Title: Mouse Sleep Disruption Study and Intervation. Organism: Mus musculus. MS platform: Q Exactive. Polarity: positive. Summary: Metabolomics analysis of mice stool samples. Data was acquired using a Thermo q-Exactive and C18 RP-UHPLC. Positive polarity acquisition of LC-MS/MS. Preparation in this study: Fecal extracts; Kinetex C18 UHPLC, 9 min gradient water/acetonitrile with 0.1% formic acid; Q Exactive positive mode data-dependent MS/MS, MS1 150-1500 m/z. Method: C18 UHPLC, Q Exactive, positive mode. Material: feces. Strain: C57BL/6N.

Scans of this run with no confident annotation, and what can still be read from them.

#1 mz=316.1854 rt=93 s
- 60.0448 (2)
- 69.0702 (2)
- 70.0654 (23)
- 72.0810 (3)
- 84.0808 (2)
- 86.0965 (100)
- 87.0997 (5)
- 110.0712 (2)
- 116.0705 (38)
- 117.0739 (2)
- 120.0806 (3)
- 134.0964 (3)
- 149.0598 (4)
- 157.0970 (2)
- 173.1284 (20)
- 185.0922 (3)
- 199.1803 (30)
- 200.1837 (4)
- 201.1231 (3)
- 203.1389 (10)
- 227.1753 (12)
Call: [M+H]+ of C14H25N3O5; a weak lead is Ser-Leu-Pro, CC(C)CC(NC(=O)C(N)CO)C(=O)N1CCCC1C(=O)O or something close to it. Likely class: Carboxylic acids and derivatives.
Candidates for C14H25N3O5 [M+H]+, with the chance of each: Ser-Ile-Pro, CCC(C)C(NC(=O)C(N)CO)C(=O)N1CCCC1C(=O)O: 0.17 | Ser-Leu-Pro, CC(C)CC(NC(=O)C(N)CO)C(=O)N1CCCC1C(=O)O: 0.05 | Ile-Ser-Pro, CCC(C)C(N)C(=O)NC(CO)C(=O)N1CCCC1C(=O)O: 0.05 | none of these: 0.73

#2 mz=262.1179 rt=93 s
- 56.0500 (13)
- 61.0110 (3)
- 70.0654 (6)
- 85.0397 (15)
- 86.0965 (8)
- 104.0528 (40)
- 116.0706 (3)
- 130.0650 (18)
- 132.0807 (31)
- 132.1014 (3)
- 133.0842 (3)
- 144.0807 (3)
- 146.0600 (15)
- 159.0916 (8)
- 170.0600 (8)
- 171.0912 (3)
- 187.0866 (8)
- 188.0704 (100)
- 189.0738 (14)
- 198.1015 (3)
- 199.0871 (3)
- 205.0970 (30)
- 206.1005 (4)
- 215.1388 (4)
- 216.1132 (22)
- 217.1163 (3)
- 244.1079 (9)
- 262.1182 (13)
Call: Losses from the precursor: CH2O2 to 216.1132. [M+H]+ of C13H15N3O3; probably Glycyl-tryptophan, NCC(=O)NC(Cc1c[nH]c2ccccc12)C(=O)O or a near isomer. Likely class: Carboxylic acids and derivatives.
Candidates for C13H15N3O3 [M+H]+, with the chance of each: Glycyl-tryptophan, NCC(=O)NC(Cc1c[nH]c2ccccc12)C(=O)O: 0.73 | none of these: 0.27

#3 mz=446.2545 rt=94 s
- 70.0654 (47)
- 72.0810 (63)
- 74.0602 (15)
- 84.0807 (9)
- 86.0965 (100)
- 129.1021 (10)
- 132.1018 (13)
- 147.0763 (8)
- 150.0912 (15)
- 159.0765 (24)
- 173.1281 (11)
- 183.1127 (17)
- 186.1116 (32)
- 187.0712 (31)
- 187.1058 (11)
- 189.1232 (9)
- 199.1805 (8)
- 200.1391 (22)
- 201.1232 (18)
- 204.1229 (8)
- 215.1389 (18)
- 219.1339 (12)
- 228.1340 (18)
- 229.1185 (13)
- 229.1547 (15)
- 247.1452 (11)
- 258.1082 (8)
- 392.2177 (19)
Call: Low-mass fragments fit 86.0965 C5H12N+, 72.0810 C4H10N+, 70.0654 C4H8N+. Often a marker: 86.0965 (leucine or isoleucine immonium), 70.0654 (proline immonium); isomers are possible.

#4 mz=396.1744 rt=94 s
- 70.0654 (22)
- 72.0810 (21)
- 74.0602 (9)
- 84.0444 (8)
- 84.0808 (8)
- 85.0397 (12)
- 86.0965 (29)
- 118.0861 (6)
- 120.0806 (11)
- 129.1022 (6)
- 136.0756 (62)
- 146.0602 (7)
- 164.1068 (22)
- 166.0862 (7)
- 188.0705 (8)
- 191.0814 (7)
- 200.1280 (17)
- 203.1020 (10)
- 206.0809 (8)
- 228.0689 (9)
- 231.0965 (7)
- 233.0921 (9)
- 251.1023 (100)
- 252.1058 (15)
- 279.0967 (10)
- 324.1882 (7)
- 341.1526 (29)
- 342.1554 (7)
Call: [M+H]+ of C18H25N3O7; a weak lead is Asp-Tyr-Val, CC(C)C(NC(=O)C(Cc1ccc(O)cc1)NC(=O)C(N)CC(=O)O)C(=O)O or something close to it.
Candidates for C18H25N3O7 [M+H]+, with the chance of each: Asp-Tyr-Val, CC(C)C(NC(=O)C(Cc1ccc(O)cc1)NC(=O)C(N)CC(=O)O)C(=O)O: 0.60 | Tyr-Asp-Val, CC(C)C(NC(=O)C(CC(=O)O)NC(=O)C(N)Cc1ccc(O)cc1)C(=O)O: 0.04 | none of these: 0.36

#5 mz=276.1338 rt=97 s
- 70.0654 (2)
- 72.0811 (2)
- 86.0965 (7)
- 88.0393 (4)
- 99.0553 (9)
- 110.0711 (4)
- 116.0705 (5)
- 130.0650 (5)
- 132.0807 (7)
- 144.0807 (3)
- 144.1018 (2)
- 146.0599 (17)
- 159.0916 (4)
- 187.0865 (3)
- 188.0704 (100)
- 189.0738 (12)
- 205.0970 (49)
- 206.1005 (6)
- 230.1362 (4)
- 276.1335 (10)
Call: [M+H]+ of C14H17N3O3; probably Alanyl-tryptophan, CC(N)C(=O)NC(Cc1c[nH]c2ccccc12)C(=O)O or a near isomer. Likely class: Carboxylic acids and derivatives.
Candidates for C14H17N3O3 [M+H]+, with the chance of each: Alanyl-tryptophan, CC(N)C(=O)NC(Cc1c[nH]c2ccccc12)C(=O)O: 0.73 | none of these: 0.27

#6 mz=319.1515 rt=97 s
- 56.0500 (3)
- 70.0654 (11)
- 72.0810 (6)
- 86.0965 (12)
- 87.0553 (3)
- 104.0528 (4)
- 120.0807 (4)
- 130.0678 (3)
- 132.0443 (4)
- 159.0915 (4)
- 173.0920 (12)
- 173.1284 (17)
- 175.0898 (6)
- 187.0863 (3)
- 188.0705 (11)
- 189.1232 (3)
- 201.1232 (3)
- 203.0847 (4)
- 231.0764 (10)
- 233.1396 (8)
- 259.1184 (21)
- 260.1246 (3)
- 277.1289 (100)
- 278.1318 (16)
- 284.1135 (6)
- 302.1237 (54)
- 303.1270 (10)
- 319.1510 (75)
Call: Best ion formula, uncertain: C14H19N6O3+.

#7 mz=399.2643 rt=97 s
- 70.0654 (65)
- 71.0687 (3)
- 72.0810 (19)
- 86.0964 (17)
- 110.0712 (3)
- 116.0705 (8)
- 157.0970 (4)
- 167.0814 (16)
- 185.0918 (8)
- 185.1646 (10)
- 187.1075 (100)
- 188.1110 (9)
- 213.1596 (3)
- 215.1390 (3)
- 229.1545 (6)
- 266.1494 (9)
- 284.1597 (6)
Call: Low-mass fragments fit 86.0964 C5H12N+, 72.0810 C4H10N+, 70.0654 C4H8N+. Often a marker: 86.0964 (leucine or isoleucine immonium), 70.0654 (proline immonium); isomers are possible. Tentative formulas, best first: C24H35N2O3+ (78% of fragment height).

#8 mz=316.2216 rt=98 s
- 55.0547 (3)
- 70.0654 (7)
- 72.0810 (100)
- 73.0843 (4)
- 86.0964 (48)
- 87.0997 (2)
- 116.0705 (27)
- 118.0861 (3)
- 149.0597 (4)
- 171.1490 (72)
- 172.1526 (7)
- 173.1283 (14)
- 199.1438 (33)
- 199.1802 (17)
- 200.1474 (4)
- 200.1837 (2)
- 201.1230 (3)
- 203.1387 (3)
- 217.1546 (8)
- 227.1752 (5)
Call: [M+H]+ of C15H29N3O4; probably CC(C)C(N)C(=O)NC(C(=O)NC(C(=O)O)C(C)C)C(C)C or a near isomer. Likely class: Polypeptides.
Candidates for C15H29N3O4 [M+H]+, with the chance of each: CC(C)C(N)C(=O)NC(C(=O)NC(C(=O)O)C(C)C)C(C)C: 0.71 | none of these: 0.29

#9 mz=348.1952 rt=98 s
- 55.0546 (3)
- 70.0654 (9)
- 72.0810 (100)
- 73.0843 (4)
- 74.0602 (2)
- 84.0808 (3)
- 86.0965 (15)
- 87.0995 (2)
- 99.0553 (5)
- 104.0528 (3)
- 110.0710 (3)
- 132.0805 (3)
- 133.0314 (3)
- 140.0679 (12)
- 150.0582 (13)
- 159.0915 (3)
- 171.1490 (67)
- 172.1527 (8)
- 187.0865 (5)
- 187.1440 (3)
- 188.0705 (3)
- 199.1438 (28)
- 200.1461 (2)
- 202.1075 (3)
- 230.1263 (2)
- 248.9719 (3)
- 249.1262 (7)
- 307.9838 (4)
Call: [M+H]+ of C15H29N3O4S; a weak lead is Val-Val-Met, CSCCC(NC(=O)C(NC(=O)C(N)C(C)C)C(C)C)C(=O)O or something close to it.
Candidates for C15H29N3O4S [M+H]+, with the chance of each: Val-Val-Met, CSCCC(NC(=O)C(NC(=O)C(N)C(C)C)C(C)C)C(=O)O: 0.54 | none of these: 0.46

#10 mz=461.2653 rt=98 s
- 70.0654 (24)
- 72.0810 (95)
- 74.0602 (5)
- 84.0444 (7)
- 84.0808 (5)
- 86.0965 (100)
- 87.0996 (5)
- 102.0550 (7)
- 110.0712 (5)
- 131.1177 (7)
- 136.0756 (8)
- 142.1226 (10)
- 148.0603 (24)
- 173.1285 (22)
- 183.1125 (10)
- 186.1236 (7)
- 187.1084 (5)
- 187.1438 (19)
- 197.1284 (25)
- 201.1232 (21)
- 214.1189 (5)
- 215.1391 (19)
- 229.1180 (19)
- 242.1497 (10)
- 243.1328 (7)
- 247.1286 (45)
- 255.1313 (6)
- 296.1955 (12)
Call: Low-mass fragments fit 86.0965 C5H12N+, 72.0810 C4H10N+, 70.0654 C4H8N+. Often a marker: 86.0965 (leucine or isoleucine immonium), 70.0654 (proline immonium); isomers are possible. Tentative formulas, best first: C25H37N2O6+ (97% of fragment height).

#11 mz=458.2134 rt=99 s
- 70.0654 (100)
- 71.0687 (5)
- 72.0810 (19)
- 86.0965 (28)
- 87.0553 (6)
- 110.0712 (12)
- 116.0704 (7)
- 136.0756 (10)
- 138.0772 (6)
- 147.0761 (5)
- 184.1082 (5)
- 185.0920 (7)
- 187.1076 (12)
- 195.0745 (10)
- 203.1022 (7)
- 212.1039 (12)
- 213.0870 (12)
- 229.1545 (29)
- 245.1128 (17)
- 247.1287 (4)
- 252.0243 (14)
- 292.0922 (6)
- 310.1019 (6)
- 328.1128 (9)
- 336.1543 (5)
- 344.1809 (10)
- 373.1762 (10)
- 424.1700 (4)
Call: Best ion formula, uncertain: C20H32N3O9+. Another ion of the same compound would help confirm this.

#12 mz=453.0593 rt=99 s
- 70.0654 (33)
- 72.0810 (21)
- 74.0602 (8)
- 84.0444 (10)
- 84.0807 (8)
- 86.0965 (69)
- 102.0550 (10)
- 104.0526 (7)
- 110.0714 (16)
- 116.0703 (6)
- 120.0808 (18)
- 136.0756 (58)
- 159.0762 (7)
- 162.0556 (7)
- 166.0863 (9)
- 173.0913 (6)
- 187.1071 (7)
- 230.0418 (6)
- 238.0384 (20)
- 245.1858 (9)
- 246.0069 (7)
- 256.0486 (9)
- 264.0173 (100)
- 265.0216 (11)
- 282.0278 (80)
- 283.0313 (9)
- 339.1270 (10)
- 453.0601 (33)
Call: Low-mass fragments fit 86.0965 C5H12N+, 72.0810 C4H10N+, 70.0654 C4H8N+. Often a marker: 86.0965 (leucine or isoleucine immonium), 70.0654 (proline immonium); isomers are possible. Tentative formulas, best first: C18H17N2O10S+ (89% of fragment height).

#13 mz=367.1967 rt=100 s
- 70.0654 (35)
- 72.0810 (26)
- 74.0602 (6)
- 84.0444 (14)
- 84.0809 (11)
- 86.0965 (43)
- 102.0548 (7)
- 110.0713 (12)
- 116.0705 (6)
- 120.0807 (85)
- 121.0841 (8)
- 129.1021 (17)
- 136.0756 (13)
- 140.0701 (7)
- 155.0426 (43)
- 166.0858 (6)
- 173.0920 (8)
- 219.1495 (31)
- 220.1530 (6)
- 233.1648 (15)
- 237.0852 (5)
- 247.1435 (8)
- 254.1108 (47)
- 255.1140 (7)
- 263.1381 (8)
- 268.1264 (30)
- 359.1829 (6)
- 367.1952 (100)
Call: Likely formula C15H28N4O5 ([M+Na]+, ion C15H28N4NaO5+).

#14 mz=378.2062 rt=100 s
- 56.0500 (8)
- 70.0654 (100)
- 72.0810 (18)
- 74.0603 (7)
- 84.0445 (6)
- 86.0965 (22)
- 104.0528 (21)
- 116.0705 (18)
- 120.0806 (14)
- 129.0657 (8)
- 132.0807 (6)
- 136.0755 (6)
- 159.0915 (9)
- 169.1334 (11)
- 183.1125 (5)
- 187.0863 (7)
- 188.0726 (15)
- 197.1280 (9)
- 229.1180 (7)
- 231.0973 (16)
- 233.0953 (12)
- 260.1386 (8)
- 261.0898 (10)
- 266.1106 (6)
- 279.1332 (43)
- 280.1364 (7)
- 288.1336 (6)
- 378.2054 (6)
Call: Low-mass fragments fit 86.0965 C5H12N+, 72.0810 C4H10N+, 70.0654 C4H8N+. Often a marker: 86.0965 (leucine or isoleucine immonium), 70.0654 (proline immonium); isomers are possible.

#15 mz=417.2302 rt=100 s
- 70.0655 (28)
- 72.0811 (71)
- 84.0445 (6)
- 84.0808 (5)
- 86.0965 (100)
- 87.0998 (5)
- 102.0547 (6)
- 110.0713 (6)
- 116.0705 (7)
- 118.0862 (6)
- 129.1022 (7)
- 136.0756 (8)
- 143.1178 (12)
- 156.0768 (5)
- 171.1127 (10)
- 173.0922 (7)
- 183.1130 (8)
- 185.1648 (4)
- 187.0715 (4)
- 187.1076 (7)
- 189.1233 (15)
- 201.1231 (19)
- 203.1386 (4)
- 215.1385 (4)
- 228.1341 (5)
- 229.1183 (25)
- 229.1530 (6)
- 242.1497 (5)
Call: Low-mass fragments fit 86.0965 C5H12N+, 72.0811 C4H10N+, 70.0655 C4H8N+. Often a marker: 86.0965 (leucine or isoleucine immonium), 70.0655 (proline immonium); isomers are possible.

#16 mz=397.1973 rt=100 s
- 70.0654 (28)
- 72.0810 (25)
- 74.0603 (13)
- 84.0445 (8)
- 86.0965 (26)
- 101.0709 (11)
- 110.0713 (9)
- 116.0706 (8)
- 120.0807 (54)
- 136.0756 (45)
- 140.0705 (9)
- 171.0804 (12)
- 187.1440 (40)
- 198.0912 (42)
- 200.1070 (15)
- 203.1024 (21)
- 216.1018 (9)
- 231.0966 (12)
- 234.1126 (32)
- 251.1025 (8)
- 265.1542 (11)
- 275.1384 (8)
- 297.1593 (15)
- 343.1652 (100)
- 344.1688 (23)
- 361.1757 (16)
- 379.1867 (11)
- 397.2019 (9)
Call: Losses from the precursor: H2O to 379.1867, 2 H2O to 361.1757, 3 H2O to 343.1652, C5H8O4 to 265.1542. Likely formula C19H28N2O7 ([M+H]+, ion C19H29N2O7+). A better scan would help confirm this.

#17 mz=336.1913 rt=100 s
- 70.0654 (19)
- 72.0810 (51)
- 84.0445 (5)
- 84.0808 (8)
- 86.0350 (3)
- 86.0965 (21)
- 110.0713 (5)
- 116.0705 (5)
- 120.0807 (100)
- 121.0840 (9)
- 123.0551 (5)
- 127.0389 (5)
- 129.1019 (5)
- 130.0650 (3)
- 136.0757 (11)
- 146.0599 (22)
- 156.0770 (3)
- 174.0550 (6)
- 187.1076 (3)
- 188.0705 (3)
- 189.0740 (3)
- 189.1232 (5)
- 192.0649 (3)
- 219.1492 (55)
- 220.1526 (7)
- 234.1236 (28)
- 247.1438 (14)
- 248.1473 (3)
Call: [M+H]+ of C17H25N3O4; a weak lead is Phe-Ala-Val, CC(NC(=O)C(N)Cc1ccccc1)C(=O)NC(C(=O)O)C(C)C or something close to it.
Candidates for C17H25N3O4 [M+H]+, with the chance of each: Phe-Val-Ala, CC(NC(=O)C(NC(=O)C(N)Cc1ccccc1)C(C)C)C(=O)O: 0.10 | Phe-Ala-Val, CC(NC(=O)C(N)Cc1ccccc1)C(=O)NC(C(=O)O)C(C)C: 0.07 | none of these: 0.83

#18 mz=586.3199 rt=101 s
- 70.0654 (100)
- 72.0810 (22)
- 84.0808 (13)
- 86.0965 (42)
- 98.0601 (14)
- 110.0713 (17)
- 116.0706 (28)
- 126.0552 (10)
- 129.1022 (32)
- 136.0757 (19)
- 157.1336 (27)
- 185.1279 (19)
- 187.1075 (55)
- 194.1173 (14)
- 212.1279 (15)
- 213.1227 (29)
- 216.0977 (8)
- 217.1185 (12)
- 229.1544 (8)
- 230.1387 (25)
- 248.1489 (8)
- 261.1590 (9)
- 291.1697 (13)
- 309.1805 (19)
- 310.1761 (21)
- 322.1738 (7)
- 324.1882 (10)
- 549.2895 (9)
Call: Likely formula C25H43N7O9 ([M+H]+, ion C25H44N7O9+). Likely class: Polypeptides. A better scan would help confirm this.

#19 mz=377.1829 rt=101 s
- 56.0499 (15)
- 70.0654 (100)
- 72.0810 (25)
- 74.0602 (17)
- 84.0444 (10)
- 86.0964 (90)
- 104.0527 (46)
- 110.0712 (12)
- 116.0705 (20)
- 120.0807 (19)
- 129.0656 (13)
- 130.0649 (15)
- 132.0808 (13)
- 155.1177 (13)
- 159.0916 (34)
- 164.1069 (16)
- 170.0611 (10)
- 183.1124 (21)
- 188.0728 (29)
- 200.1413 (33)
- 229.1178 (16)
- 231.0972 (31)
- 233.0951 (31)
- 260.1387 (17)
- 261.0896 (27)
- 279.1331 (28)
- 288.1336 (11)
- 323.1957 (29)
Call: [M+H]+ of C15H28N4O5S; a weak lead is Ile-Asn-Met, CCC(C)C(N)C(=O)NC(CC(N)=O)C(=O)NC(CCSC)C(=O)O or something close to it. A better scan would help confirm this.
